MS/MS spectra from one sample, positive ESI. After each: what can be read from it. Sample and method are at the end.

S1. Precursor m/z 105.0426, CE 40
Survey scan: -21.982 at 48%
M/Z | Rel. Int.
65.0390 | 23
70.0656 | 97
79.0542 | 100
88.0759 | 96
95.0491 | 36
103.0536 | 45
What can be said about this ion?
No formula scored well. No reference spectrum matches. RT 7.2 min.

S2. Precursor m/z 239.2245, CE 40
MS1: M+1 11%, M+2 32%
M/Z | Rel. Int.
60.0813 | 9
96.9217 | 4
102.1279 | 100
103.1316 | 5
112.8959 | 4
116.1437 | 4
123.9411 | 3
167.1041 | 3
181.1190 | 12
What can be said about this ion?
Fragments with one fitting formula: 102.1279 C6H16N+, 60.0813 C3H10N+. No formula scored well. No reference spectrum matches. RT 7.2 min.

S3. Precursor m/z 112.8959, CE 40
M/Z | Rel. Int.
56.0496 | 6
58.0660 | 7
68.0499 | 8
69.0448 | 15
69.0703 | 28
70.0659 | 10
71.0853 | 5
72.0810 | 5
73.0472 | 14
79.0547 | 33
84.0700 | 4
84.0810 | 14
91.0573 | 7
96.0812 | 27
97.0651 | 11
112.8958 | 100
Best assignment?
No formula scored well. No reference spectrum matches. RT 7.2 min.

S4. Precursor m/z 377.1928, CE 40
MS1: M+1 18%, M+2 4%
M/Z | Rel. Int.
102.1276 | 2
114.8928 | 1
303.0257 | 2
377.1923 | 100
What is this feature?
The ion is C16H34KO7+. Another ion of the same compound would help confirm this. RT 7.2 min.

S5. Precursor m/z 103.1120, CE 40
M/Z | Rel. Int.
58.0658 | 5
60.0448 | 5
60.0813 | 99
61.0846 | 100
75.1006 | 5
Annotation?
Fragments with one fitting formula: 60.0813 C3H10N+, 58.0658 C3H8N+. No formula scored well. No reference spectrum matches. The spectrum may be mixed. RT 7.2 min.

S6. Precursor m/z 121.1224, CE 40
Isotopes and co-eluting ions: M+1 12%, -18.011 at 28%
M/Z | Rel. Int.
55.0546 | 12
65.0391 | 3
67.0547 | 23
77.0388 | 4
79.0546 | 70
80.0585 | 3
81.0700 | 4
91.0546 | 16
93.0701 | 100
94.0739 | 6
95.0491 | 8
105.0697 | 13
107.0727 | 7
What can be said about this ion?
No formula scored well. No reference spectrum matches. RT 7.2 min.

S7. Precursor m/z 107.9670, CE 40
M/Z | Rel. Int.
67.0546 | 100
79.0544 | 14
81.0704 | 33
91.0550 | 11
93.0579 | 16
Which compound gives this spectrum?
No formula scored well. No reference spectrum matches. RT 7.2 min.

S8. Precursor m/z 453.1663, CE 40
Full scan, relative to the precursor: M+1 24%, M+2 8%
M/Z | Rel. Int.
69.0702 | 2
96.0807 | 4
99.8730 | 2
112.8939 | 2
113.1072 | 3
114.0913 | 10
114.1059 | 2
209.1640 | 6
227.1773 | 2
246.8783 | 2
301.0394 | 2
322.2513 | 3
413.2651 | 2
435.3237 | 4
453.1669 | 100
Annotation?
Ion formula probably C24H30KO6+. Another ion of the same compound would help confirm this. RT 7.2 min.

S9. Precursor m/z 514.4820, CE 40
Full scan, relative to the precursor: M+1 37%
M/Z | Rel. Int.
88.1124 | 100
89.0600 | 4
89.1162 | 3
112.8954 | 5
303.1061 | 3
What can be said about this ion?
Fragments with one fitting formula: 88.1124 C5H14N+. Candidate ion formulas, none certain: C31H64NO4+ 0.83. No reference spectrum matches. RT 7.3 min.

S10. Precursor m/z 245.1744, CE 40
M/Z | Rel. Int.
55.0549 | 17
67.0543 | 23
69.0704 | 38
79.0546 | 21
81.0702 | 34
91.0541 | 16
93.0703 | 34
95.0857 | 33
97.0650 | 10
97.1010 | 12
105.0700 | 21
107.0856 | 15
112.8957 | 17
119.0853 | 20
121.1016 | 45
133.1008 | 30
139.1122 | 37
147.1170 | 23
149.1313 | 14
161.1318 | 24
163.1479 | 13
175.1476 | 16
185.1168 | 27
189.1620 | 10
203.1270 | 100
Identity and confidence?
Likely formula C13H24O4 ([M+H]+, ion C13H25O4+). Estimated probability 0.93. The spectrum may be mixed. RT 7.3 min.
Annotated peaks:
55.0549 C4H7+
67.0543 C5H7+
69.0704 C5H9+
79.0546 C6H7+
81.0702 C6H9+
91.0541 C7H7+
93.0703 C7H9+
95.0857 C7H11+
97.0650 C6H9O+
97.1010 C7H13+
105.0700 C8H9+
107.0856 C8H11+
119.0853 C9H11+
121.1016 C9H13+
133.1008 C10H13+
139.1122 C9H15O+
147.1170 C11H15+ loss of C2H10O4
161.1318 C12H17+ loss of CH8O4
163.1479 C12H19+ loss of CH6O4
185.1168 C10H17O3+ loss of C3H8O

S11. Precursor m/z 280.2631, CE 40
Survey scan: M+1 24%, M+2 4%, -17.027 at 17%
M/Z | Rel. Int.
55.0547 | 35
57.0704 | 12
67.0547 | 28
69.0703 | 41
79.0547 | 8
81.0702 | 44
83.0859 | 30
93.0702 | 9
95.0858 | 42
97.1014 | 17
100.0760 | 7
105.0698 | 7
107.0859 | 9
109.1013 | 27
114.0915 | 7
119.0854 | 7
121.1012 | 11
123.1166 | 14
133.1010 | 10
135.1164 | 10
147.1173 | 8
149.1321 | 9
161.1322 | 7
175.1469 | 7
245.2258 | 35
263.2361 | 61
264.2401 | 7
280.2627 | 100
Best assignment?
The ion is C18H34NO+. Estimated probability 1.00. RT 7.3 min.
Annotated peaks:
55.0547 C4H7+
57.0704 C4H9+
67.0547 C5H7+
69.0703 C5H9+
79.0547 C6H7+
81.0702 C6H9+
83.0859 C6H11+
93.0702 C7H9+
95.0858 C7H11+
97.1014 C7H13+
100.0760 C5H10NO+
105.0698 C8H9+
107.0859 C8H11+
109.1013 C8H13+
114.0915 C6H12NO+
119.0854 C9H11+
121.1012 C9H13+
123.1166 C9H15+
133.1010 C10H13+
135.1164 C10H15+
147.1173 C11H15+
149.1321 C11H17+
245.2258 C18H29+ loss of H2O + NH3
280.2627 C18H34NO+ (precursor)

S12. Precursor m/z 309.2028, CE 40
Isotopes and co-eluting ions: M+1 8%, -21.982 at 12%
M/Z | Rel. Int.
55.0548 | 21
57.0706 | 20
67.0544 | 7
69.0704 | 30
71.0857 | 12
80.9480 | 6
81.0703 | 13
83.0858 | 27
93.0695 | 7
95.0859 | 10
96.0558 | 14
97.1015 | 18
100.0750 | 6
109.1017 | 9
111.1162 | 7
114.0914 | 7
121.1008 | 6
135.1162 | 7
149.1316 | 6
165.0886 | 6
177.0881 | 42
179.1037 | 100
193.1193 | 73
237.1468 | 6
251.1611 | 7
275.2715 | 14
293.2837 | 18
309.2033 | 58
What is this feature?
Ion formula probably C16H30NaO4+. The call may need more than this one scan. Estimated probability 0.69. RT 7.3 min.
Annotated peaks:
55.0548 C4H7+
57.0706 C4H9+
67.0544 C5H7+
69.0704 C5H9+
71.0857 C5H11+
81.0703 C6H9+
83.0858 C6H11+
93.0695 C7H9+
95.0859 C7H11+
97.1015 C7H13+
109.1017 C8H13+
111.1162 C8H15+
121.1008 C9H13+
135.1162 C10H15+
165.0886 C8H14NaO2+
177.0881 C9H14NaO2+
179.1037 C9H16NaO2+
193.1193 C10H18NaO2+
237.1468 C12H22NaO3+ loss of C4H8O
309.2033 C16H30NaO4+ (precursor)

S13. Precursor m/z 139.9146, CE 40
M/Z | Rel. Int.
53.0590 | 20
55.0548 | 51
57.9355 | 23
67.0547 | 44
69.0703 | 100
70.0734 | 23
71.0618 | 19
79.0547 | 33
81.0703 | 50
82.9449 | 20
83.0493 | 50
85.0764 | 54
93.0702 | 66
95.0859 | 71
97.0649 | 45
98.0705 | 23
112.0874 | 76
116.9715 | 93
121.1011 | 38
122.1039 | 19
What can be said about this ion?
No formula scored well. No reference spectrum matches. RT 7.3 min.

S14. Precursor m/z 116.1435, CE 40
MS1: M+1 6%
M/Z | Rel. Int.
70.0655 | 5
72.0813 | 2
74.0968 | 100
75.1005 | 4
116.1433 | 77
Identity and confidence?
Likely formula C7H17N ([M+H]+, ion C7H18N+). Class: Organonitrogen compounds. Estimated probability 0.89. RT 7.3 min.
Annotated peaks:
74.0968 C4H12N+ loss of C3H6
116.1433 C7H18N+ (precursor)
Ranked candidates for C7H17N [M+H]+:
Butylisopropylamine, CCCCNC(C)C 0.17
methanidyl(dipropyl)azanium, [CH2-][NH+](CCC)CCC 0.03
not listed 0.80

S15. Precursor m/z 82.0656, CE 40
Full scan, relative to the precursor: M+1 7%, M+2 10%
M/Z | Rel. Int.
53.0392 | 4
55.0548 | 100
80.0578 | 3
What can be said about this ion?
Ion formula probably C5H8N+. Estimated probability 0.64. RT 7.3 min.
Annotated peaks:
53.0392 C4H5+ loss of CH3N
55.0548 C4H7+ loss of HCN

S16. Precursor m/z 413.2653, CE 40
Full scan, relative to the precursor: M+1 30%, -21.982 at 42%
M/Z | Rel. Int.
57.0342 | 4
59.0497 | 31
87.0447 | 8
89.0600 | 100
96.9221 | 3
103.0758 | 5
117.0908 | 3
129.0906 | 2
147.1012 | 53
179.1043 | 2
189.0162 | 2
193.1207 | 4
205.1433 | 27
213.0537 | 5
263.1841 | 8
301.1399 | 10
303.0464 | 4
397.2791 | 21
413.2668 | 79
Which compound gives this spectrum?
Fragments with one fitting formula: 89.0600 C4H9O2+, 87.0447 C4H7O2+, 59.0497 C3H7O+. Candidate ion formulas, none certain: C24H38NaO4+ 0.15. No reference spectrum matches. RT 7.3 min.

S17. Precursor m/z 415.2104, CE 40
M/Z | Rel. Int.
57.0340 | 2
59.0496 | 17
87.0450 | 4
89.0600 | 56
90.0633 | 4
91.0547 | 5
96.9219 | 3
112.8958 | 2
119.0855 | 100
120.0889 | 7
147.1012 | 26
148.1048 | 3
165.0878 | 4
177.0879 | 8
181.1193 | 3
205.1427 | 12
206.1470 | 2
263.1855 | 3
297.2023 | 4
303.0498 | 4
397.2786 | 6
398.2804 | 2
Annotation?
Ion formula probably C24H31O6+. Estimated probability 0.78. The spectrum may be mixed. RT 7.3 min.
Annotated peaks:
59.0496 C3H7O+
87.0450 C4H7O2+
91.0547 C7H7+
119.0855 C9H11+
147.1012 C7H15O3+
205.1427 C10H21O4+

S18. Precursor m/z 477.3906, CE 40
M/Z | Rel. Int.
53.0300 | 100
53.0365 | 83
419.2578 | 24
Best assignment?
The ion is C28H54NaO4+. Another ion of the same compound would help confirm this. The spectrum may be mixed. RT 7.3 min.

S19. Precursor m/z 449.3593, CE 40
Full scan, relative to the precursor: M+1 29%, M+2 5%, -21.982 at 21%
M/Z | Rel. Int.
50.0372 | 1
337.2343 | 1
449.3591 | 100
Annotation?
Likely formula C26H50O4 ([M+Na]+, ion C26H50NaO4+). Class: Fatty Acyls. Estimated probability 0.78. RT 7.3 min.
Annotated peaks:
337.2343 C18H34NaO4+
449.3591 C26H50NaO4+ (precursor)
Ranked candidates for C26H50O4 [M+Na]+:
bis (2ethylhexyl) sebacate, CCCCC(CC)COC(=O)CCCCCCCCC(=O)OCC(CC)CCCC 0.16
Dioctyl sebacate, CCCCCCCCOC(=O)CCCCCCCCC(=O)OCCCCCCCC 0.12
bis(6-methylheptyl) decanedioate, CC(C)CCCCCOC(=O)CCCCCCCCC(=O)OCCCCCC(C)C 0.07
not listed 0.65

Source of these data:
Sample origin: Homo sapiens
Mass spectrometer: Thermo Orbitrap Exploris 120
Preparation in this study: 10 uL whole blood extracted with 90 uL cold 5:3:2 methanol:acetonitrile:water, vortexed, centrifuged; positive mode dried and resuspended in 0.1% formic acid. C18 reversed phase LC, Orbitrap full MS 65-975 m/z, 120,000 resolution.
Sample: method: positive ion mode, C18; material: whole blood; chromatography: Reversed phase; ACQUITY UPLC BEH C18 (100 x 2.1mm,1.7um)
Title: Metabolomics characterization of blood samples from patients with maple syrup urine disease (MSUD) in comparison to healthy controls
